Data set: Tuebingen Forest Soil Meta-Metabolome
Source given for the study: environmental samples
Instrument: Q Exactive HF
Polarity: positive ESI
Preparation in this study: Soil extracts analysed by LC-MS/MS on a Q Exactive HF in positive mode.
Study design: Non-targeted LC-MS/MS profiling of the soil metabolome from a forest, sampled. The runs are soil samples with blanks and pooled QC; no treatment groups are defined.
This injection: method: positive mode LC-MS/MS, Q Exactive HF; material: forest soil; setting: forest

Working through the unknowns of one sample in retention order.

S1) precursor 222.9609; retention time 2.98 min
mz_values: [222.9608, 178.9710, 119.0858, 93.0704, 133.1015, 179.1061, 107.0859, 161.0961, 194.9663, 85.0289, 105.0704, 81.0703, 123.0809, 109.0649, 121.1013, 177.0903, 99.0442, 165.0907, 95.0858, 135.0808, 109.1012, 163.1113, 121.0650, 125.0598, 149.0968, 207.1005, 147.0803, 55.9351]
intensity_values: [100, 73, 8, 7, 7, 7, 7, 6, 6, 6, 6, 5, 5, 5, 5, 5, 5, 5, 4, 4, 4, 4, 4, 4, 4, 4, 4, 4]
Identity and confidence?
Losses from the precursor: CO2 to 178.9710.

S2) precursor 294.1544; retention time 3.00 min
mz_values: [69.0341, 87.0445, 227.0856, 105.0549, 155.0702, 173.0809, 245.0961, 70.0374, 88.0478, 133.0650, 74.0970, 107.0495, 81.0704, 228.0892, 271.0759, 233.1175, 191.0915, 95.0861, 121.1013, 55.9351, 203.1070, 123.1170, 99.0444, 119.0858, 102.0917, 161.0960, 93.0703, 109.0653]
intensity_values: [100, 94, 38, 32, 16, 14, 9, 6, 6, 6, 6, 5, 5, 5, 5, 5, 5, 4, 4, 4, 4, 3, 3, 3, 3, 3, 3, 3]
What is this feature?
[M+NH4]+ of C12H20O7; a weak lead is 3R-[3R-(3R-Hydroxybutyryloxy)-butyryloxy)buteric acid, CC(O)CC(=O)OC(C)CC(=O)OC(C)CC(=O)O or something close to it. Confidence 0.51.
Candidates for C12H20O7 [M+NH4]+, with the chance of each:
- 3R-[3R-(3R-Hydroxybutyryloxy)-butyryloxy)buteric acid, CC(O)CC(=O)OC(C)CC(=O)OC(C)CC(=O)O 0.38
- 2-[3-(4-hydroxybutanoyloxy)butanoyloxy]butanoic acid, CCC(OC(=O)CC(C)OC(=O)CCCO)C(=O)O 0.06
- other 0.56
Peak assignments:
- 69.0341 = C4H5O+
- 81.0704 = C6H9+
- 87.0445 = C4H7O2+
- 95.0861 = C7H11+
- 105.0549 = C4H9O3+
- 107.0495 = C7H7O+
- 133.0650 = C9H9O+
- 155.0702 = C8H11O3+
- 173.0809 = C8H13O4+
- 191.0915 = C8H15O5+

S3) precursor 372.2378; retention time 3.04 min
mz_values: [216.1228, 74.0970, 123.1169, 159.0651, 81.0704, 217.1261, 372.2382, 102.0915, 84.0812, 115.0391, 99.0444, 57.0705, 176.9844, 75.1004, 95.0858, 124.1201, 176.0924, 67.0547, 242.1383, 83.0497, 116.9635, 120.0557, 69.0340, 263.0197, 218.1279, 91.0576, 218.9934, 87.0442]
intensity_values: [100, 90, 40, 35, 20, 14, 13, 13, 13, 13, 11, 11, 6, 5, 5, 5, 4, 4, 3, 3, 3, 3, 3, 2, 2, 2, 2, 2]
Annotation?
Best ion formula, uncertain: C19H34NO6+. Confidence 0.72.
Peak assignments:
- 57.0705 = C4H9+
- 74.0970 = C4H12N+
- 81.0704 = C6H9+
- 84.0812 = C5H10N+
- 95.0858 = C7H11+
- 99.0444 = C5H7O2+
- 102.0915 = C5H12NO+
- 115.0391 = C5H7O3+
- 123.1169 = C9H15+
- 159.0651 = C7H11O4+
- 176.0924 = C7H14NO4+
- 216.1228 = C10H18NO4+
- 372.2382 = C19H34NO6+ (precursor)

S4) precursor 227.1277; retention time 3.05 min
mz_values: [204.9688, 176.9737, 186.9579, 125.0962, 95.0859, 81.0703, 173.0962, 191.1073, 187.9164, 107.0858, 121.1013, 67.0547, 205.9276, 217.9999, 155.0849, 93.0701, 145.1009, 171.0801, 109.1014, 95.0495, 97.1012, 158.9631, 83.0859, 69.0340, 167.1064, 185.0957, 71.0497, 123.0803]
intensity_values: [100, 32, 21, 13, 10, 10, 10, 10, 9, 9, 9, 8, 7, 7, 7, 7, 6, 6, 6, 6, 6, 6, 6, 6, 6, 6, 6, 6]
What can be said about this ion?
Likely formula C12H18O4 ([M+H]+, ion C12H19O4+). Much of the strong signal is not assigned to this ion.

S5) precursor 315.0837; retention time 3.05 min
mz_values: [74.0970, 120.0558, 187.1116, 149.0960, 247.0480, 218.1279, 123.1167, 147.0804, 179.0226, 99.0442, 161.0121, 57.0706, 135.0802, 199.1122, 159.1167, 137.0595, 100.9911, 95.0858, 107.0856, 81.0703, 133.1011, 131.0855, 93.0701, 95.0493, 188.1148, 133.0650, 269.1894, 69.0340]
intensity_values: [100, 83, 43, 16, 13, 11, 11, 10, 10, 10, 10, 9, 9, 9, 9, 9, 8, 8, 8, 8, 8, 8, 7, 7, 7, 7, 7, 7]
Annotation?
Small ions: 159.1167 C12H15+, 149.0960 C10H13O+, 147.0804 C10H11O+, 131.0855 C10H11+, 120.0558 C6H6N3+, 107.0856 C8H11+, 99.0442 C5H7O2+, 95.0858 C7H11+, 95.0493 C6H7O+, 93.0701 C7H9+, 81.0703 C6H9+, 74.0970 C4H12N+, 69.0340 C4H5O+.

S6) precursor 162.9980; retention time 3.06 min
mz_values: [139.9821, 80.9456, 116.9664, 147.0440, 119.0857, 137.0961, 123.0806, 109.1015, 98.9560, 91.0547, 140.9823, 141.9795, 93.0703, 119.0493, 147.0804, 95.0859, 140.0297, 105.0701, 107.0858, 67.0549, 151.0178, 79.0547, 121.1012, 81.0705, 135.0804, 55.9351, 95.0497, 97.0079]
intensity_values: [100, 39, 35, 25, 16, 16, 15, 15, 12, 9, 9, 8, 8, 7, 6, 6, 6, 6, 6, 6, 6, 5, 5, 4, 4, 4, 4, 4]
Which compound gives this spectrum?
Likely inorganic or metal-containing ion. This scan alone may not settle the call. Confidence 0.78.

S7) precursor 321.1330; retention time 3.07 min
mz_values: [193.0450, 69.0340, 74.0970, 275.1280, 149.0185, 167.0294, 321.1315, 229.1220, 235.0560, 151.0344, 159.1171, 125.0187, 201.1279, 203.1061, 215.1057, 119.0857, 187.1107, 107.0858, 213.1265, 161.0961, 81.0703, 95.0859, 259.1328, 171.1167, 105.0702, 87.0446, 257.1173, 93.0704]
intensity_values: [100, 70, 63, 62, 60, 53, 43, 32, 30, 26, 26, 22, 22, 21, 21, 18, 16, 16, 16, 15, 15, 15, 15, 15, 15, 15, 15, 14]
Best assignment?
Best ion formula, uncertain: C17H21O6+. Confidence 0.85.
Peak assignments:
- 69.0340 = C4H5O+
- 81.0703 = C6H9+
- 87.0446 = C4H7O2+
- 93.0704 = C7H9+
- 95.0859 = C7H11+
- 105.0702 = C8H9+
- 107.0858 = C8H11+
- 119.0857 = C9H11+
- 159.1171 = C12H15+
- 161.0961 = C11H13O+
- 171.1167 = C13H15+
- 201.1279 = C14H17O+
- 203.1061 = C13H15O2+
- 229.1220 = C15H17O2+ (loss of C2H4O4)
- 257.1173 = C16H17O3+ (loss of CH2O2 + H2O)
- 259.1328 = C16H19O3+ (loss of CH2O3)
- 275.1280 = C16H19O4+ (loss of CH2O2)
- 321.1315 = C17H21O6+ (precursor)

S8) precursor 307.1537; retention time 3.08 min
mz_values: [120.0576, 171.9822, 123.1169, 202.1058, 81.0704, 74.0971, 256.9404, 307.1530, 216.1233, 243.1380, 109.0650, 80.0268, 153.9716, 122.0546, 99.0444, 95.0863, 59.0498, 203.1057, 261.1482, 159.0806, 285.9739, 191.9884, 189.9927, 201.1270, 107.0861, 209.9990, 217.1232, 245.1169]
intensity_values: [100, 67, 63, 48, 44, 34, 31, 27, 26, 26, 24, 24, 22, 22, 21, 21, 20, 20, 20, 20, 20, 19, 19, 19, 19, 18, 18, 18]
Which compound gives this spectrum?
Likely formula C17H22O5 ([M+H]+, ion C17H23O5+). Confidence 0.90.
Peak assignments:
- 59.0498 = C3H7O+
- 80.0268 = C5H4O+•
- 81.0704 = C6H9+
- 95.0863 = C7H11+
- 99.0444 = C5H7O2+
- 107.0861 = C8H11+
- 109.0650 = C7H9O+
- 120.0576 = C8H8O+•
- 123.1169 = C9H15+
- 159.0806 = C11H11O+
- 201.1270 = C14H17O+
- 217.1232 = C14H17O2+ (loss of C3H6O3)
- 243.1380 = C16H19O2+ (loss of CH2O2 + H2O)
- 245.1169 = C15H17O3+ (loss of C2H6O2)
- 261.1482 = C16H21O3+ (loss of CH2O2)
- 307.1530 = C17H23O5+ (precursor)
